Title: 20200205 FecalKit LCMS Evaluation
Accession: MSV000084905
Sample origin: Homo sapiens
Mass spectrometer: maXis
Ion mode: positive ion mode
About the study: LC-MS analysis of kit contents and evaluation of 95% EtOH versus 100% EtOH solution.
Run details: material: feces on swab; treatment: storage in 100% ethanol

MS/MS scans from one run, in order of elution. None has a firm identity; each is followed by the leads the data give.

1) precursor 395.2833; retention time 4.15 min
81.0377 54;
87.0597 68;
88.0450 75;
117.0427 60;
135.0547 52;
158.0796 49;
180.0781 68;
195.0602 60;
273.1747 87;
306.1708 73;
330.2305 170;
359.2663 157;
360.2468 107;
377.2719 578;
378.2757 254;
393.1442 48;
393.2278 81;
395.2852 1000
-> Mass differences fit H2O to 377.2719.

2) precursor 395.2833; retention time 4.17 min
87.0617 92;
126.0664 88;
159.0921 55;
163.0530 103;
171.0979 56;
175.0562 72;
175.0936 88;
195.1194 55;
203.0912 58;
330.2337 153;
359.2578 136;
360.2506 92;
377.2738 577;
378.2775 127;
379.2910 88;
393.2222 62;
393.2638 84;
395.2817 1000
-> Low-mass fragments fit 159.0921 C10H11N2+.

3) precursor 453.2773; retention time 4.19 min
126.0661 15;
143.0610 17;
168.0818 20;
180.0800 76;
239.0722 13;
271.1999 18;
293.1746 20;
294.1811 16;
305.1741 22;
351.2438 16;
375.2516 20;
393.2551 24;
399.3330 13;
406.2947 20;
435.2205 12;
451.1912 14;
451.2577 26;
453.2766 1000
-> Mass differences fit C2H4O2 to 393.2551. Low-mass fragments fit 126.0661 C5H8N3O+.

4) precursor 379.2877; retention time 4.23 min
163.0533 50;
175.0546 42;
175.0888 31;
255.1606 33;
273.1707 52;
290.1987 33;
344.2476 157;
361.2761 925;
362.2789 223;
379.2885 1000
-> Formula candidates: C20H43O4S+ 0.09. Mass differences fit H2O to 361.2761, H2O + NH3 to 344.2476.

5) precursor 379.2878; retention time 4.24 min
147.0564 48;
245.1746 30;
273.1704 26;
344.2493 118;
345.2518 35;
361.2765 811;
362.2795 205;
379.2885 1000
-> Mass differences fit H2O to 361.2765, H2O + NH3 to 344.2493.

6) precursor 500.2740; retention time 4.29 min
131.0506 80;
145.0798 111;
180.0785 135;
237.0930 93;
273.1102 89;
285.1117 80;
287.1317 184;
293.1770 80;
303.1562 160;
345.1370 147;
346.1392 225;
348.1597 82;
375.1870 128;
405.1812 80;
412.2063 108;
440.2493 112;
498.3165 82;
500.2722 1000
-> Mass differences fit C2H4O2 to 440.2493.

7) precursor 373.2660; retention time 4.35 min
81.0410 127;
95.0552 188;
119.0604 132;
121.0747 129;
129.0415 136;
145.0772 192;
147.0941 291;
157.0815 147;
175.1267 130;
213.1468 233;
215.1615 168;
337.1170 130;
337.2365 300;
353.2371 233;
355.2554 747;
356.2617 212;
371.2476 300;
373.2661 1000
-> Low-mass fragments fit 119.0604 C7H7N2+.

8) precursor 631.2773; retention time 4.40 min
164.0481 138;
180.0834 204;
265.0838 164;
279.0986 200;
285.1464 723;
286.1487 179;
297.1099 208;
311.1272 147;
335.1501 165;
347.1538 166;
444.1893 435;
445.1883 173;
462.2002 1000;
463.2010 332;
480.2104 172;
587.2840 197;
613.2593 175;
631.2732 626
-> Mass differences fit CO2 to 587.2840.

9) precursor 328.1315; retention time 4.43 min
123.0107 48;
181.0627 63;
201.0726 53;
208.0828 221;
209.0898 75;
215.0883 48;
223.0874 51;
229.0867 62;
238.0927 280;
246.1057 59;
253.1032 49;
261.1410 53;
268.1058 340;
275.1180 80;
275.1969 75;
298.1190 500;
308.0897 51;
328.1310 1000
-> Mass differences fit CH2O to 298.1190.

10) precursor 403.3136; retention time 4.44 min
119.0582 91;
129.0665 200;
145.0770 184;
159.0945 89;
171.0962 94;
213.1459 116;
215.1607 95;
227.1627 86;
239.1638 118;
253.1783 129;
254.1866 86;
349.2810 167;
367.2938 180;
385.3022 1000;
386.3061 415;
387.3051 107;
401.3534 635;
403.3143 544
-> Mass differences fit H2O to 385.3022, 3 H2O to 349.2810.

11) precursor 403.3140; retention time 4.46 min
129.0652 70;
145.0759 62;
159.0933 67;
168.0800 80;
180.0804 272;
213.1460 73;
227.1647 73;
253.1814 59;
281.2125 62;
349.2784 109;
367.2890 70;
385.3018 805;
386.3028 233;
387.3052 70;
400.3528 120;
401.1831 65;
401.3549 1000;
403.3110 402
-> Mass differences fit H2O to 385.3018. Low-mass fragments fit 145.0759 C9H9N2+, 129.0652 C5H9N2O2+.

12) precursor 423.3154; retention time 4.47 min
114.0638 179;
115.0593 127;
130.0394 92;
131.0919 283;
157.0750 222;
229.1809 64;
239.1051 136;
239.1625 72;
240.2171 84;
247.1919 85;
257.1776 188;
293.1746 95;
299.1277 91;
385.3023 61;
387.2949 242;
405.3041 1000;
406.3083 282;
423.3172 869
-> Mass differences fit H2O to 405.3041. Low-mass fragments fit 130.0394 C7H4N3+.

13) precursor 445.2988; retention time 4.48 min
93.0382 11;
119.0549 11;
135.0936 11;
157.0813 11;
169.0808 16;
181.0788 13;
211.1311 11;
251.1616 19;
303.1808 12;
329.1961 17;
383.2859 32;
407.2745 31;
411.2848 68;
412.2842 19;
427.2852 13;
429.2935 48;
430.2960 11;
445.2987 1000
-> Mass differences fit H2O to 427.2852.

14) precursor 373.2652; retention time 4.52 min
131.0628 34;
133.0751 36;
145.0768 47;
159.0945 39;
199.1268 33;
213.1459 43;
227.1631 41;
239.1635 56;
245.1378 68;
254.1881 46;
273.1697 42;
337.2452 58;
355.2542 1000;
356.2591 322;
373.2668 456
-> Formula candidates: C18H37N4O2S+ 0.49. Mass differences fit H2O to 355.2542.

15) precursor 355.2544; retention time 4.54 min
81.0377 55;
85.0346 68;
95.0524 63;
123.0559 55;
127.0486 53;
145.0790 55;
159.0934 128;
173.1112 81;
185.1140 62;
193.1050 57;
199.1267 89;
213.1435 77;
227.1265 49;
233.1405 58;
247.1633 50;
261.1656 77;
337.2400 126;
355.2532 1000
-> No confident match or formula.

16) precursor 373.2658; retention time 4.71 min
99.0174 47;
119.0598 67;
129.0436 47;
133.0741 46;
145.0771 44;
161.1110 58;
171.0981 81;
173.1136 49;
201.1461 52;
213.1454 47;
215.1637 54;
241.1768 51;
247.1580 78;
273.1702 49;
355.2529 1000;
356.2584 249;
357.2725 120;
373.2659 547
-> Mass differences fit H2O to 355.2529. Low-mass fragments fit 119.0598 C7H7N2+.

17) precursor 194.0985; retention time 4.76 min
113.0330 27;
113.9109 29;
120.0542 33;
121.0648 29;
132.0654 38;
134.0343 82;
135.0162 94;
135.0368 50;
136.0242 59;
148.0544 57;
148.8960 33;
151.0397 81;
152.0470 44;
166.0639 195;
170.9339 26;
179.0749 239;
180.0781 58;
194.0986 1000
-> No annotation.

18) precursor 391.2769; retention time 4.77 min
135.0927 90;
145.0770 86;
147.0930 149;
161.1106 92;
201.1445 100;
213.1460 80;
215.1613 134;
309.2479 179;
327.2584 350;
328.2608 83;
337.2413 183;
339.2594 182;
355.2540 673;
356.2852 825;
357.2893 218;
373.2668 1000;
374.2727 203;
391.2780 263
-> Mass differences fit 2 H2O to 355.2540, CH2O2 + H2O to 327.2584.

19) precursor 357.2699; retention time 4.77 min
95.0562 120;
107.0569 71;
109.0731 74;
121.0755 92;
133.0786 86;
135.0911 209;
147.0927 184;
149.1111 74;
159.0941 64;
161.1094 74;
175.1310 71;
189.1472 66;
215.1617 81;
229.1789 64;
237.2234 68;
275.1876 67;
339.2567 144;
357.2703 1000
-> Mass differences fit H2O to 339.2567. Low-mass fragments fit 135.0911 C8H11N2+, 121.0755 C7H9N2+.

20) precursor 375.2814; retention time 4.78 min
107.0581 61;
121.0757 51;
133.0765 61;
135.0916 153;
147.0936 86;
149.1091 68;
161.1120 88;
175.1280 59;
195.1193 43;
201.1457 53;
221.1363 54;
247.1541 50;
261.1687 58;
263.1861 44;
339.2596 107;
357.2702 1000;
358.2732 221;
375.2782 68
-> Mass differences fit H2O to 357.2702, 2 H2O to 339.2596. Low-mass fragments fit 135.0916 C8H11N2+, 133.0765 C8H9N2+, 121.0757 C7H9N2+.

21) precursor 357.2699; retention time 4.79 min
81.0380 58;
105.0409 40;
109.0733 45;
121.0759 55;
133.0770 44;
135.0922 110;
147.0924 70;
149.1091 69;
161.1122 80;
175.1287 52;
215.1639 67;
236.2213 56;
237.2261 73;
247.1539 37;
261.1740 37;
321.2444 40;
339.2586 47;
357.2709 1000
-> Mass differences fit H2O to 339.2586. Low-mass fragments fit 121.0759 C7H9N2+.

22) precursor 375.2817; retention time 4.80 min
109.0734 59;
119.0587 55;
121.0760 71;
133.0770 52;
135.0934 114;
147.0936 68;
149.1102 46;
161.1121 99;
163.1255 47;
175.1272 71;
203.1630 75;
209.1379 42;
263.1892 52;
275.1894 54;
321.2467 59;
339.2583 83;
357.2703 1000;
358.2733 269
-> Mass differences fit H2O to 357.2703. Low-mass fragments fit 121.0760 C7H9N2+.

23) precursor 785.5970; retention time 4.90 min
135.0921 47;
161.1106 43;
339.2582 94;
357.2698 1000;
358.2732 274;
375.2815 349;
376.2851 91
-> Tentative composition C48H81O8+. Some main peaks are unassigned, so the spectrum may be mixed.

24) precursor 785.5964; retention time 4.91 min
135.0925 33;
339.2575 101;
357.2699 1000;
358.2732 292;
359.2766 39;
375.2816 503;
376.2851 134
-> Tentative composition C48H81O8+. Some main peaks are unassigned, so the spectrum may be mixed.

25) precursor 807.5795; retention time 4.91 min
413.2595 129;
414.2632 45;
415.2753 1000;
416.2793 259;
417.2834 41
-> Composition C48H80NaO8+; not identified further. A better scan would help confirm this. Some main peaks are unassigned, so the spectrum may be mixed.
